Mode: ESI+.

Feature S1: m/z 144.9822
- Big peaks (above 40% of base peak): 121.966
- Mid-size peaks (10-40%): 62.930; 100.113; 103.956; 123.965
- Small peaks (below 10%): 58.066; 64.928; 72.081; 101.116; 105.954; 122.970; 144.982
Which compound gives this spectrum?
Reads as inorganic or metal-containing ion. RT = 6.3 min

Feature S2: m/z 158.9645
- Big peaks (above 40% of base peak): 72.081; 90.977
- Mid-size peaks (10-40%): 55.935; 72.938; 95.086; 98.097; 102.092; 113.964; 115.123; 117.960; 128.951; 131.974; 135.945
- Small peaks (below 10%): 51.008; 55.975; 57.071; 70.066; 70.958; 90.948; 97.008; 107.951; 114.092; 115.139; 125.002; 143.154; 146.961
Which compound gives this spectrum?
Reads as inorganic or metal-containing ion. This scan alone may not settle the call. RT = 6.3 min

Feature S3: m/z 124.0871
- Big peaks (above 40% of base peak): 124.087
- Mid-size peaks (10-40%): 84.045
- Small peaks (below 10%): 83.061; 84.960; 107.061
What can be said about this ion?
Best ion formula, uncertain: C6H10N3+. RT = 6.3 min

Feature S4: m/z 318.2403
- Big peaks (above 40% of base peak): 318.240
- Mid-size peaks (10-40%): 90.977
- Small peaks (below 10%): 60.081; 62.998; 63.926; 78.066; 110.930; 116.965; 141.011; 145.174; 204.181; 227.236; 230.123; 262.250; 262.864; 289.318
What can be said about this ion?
Ion formula C18H33NNaO2+; adduct and structure open. This ion alone may not settle the call. RT = 6.3 min

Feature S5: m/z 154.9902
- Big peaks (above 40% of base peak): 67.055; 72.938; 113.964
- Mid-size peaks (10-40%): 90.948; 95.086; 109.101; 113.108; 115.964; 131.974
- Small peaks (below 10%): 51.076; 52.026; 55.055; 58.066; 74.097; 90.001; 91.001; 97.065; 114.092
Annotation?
Probably not a sample metabolite as such: iron adduct ion, FeC4H7N2O+. RT = 6.4 min

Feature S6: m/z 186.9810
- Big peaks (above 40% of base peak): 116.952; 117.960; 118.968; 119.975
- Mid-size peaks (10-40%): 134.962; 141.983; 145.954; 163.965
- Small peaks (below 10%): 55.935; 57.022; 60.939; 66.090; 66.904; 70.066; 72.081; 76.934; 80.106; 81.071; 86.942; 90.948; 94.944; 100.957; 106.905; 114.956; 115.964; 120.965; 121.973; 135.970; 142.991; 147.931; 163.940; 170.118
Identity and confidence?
Reads as inorganic or metal-containing ion. RT = 6.4 min

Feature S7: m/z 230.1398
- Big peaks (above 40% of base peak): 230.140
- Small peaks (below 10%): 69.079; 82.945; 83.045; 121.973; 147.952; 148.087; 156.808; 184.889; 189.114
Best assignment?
Best ion formula, uncertain: C12H16N5+. This scan alone may not settle the call. RT = 6.4 min

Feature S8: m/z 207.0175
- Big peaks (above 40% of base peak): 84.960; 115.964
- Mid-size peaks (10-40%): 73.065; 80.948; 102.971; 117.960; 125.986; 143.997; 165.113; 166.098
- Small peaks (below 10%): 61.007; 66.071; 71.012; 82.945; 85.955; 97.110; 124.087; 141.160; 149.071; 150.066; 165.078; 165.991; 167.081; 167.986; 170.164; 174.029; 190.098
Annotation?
Reads as inorganic or metal-containing ion. RT = 6.4 min

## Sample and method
Instrument: Q Exactive
Study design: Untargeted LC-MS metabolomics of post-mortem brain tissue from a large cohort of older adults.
Sample metadata: run type: blank
Study: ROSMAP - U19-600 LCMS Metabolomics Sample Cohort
